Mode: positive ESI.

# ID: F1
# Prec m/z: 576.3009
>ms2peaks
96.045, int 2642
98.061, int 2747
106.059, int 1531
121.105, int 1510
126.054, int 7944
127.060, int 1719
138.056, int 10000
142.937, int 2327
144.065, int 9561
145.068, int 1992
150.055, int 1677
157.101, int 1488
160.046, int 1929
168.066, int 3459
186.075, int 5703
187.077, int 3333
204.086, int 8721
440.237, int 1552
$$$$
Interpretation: Best ion formula, uncertain: C27H46NO12+. This scan alone may not settle the call. Retention 2.5 min.

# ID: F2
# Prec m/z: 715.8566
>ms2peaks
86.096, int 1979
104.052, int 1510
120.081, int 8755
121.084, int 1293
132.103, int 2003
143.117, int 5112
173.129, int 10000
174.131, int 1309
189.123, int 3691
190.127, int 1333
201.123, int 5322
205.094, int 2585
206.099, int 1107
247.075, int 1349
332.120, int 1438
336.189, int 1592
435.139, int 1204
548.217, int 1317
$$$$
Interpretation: By mass alone: 120.081 C8H10N+, 86.096 C5H12N+. Commonly read as 120.081 (phenylalanine immonium), 86.096 (leucine or isoleucine immonium), though other structures fit. Retention 2.5 min.

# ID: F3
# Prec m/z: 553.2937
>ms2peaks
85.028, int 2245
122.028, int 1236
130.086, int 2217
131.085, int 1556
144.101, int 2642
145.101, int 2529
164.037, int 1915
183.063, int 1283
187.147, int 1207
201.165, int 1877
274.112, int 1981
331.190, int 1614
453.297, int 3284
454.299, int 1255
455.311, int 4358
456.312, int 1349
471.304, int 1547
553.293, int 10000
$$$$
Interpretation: By mass alone: 145.101 C11H13+, 131.085 C10H11+, 85.028 C4H5O2+. Retention 2.6 min.

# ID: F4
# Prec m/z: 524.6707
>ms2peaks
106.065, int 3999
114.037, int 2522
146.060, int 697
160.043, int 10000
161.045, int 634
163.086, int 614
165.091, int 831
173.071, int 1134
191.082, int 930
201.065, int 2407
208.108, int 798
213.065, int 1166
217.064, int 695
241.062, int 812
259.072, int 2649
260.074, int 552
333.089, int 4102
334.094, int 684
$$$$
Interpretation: By mass alone: 106.065 C7H8N+. Retention 2.6 min.

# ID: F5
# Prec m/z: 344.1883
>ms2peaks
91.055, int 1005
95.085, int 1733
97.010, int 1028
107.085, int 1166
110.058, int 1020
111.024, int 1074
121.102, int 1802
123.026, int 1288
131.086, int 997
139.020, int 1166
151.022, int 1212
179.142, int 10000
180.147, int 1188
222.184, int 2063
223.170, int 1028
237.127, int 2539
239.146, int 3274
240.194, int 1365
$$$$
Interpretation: Best ion formula, uncertain: C17H30NO4S+. This scan alone may not settle the call. Estimated probability 0.78. Retention 2.4 min.
Peaks:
  91.055 C7H7+
  95.085 C7H11+
  97.010 C5H5S+
  107.085 C8H11+
  121.102 C9H13+
  123.026 C7H7S+
  131.086 C10H11+
  139.020 C7H7OS+
  179.142 C12H19O+
  222.184 C14H24NO+
  239.146 C14H23OS+
Possible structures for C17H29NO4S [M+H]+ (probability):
  CCC12CC3CC(O)(C1)CC(C(=O)NCCS(=O)(=O)CC)(C3)C2: 0.15
  something else: 0.85

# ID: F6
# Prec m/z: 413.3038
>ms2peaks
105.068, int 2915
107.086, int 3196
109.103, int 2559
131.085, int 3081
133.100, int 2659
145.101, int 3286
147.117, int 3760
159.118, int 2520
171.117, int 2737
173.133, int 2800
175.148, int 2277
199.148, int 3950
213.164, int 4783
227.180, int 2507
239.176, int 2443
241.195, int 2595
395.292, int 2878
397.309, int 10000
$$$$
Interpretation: Composition C27H41O3+; not identified further. Likely class: Steroids and steroid derivatives. Estimated probability 1.00. Retention 2.6 min.
Peaks:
  107.086 C8H11+
  131.085 C10H11+
  145.101 C11H13+
  147.117 C11H15+
  171.117 C13H15+
  173.133 C13H17+
  175.148 C13H19+
  199.148 C15H19+
  227.180 C17H23+
  241.195 C18H25+
  395.292 C27H39O2+

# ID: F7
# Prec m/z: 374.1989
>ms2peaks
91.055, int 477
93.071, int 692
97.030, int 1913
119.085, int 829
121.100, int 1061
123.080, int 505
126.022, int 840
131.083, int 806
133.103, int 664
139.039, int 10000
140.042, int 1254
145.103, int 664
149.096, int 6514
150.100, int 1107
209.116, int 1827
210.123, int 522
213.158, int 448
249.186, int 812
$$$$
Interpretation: By mass alone: 149.096 C10H13O+, 139.039 C7H7O3+, 123.080 C8H11O+, 121.100 C9H13+, 119.085 C9H11+. Retention 2.5 min.

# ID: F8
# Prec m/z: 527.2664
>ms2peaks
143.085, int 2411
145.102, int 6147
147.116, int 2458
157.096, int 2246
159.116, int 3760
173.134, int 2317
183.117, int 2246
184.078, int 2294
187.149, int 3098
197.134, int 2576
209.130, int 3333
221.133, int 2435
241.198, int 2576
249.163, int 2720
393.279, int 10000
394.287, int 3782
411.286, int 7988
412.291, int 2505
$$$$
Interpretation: Composition C27H43O8S+; not identified further. This scan alone may not settle the call. Retention 2.5 min.

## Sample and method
Source: Mus musculus
Instrument: impact
Genotype: ApoE knockout
Material: feces
Data set: ApoE-Knockout Mice Hypoxia Antibiotics
Keywords: Fecal, Mouse, Hypoxia
MassIVE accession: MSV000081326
